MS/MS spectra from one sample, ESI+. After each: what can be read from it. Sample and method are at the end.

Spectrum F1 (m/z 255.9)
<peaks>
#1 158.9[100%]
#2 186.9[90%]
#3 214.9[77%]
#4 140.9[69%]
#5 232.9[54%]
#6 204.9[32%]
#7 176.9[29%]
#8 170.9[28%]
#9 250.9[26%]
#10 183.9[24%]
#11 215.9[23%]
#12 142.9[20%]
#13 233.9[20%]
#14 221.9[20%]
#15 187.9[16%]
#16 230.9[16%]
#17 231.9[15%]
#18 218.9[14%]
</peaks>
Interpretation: Likely inorganic or metal-containing ion. Estimated probability 0.65. RT 792 s.

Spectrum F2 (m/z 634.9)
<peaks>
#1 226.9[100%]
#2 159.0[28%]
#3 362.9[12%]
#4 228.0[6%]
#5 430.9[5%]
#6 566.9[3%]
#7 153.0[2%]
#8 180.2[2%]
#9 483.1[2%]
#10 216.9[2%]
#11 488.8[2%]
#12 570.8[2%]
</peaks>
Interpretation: Likely inorganic or metal-containing ion. Estimated probability 0.80. RT 754 s.

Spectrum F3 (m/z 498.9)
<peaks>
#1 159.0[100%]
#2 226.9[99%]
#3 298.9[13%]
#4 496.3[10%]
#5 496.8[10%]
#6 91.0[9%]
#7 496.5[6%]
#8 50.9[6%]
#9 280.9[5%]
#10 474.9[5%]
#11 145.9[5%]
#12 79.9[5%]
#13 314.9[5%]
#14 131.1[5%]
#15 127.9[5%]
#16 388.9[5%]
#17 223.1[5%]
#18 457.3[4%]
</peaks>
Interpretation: Likely inorganic or metal-containing ion. Estimated probability 0.65. RT 779 s.

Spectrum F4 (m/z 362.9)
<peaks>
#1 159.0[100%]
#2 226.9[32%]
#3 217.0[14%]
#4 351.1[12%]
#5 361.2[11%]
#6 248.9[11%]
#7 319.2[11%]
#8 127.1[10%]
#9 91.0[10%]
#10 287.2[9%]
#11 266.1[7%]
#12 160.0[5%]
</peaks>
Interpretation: Likely inorganic or metal-containing ion. This scan alone may not settle the call. Estimated probability 0.75. RT 689 s.

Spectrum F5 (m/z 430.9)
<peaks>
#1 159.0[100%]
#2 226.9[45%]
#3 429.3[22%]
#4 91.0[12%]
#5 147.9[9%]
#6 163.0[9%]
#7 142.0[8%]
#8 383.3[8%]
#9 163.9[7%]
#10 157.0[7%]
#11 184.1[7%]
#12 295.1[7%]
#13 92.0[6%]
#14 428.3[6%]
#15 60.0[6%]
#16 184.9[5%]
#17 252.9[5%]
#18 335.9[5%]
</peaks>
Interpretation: Likely inorganic or metal-containing ion. This scan alone may not settle the call. Estimated probability 0.69. RT 750 s.

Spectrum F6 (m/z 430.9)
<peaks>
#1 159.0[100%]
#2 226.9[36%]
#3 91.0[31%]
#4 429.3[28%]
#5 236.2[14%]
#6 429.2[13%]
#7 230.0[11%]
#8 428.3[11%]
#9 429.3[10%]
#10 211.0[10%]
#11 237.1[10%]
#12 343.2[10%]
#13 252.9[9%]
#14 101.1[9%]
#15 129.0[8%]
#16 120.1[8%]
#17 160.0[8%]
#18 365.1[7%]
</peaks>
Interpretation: Likely inorganic or metal-containing ion. This scan alone may not settle the call. Estimated probability 0.57. RT 648 s.

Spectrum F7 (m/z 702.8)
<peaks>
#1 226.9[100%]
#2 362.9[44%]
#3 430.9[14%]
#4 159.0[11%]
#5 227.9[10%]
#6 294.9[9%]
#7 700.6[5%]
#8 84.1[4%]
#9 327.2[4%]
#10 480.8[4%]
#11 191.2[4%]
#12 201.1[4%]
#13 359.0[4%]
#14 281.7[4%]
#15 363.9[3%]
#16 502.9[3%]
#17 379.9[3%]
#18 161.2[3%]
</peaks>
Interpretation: Reads as salt cluster ion (C7H14O21P2Na9+). Estimated probability 0.82. RT 730 s.

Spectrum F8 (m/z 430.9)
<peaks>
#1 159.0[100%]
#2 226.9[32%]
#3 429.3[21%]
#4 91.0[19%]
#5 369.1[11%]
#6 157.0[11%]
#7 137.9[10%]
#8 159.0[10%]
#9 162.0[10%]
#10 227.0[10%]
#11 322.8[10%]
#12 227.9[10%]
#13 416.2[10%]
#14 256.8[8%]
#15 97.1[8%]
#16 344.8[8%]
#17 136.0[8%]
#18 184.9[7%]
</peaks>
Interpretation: Likely inorganic or metal-containing ion. This scan alone may not settle the call. Estimated probability 0.72. RT 637 s.

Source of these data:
Organism or sample type: Pseudomonas aeruginosa
MS platform: maXis
This injection: method: maXis; extract: crude extract; strain: clinical isolate
Dataset: Pseudomonas aeruginosa clinic isolates crude extraction Dataset
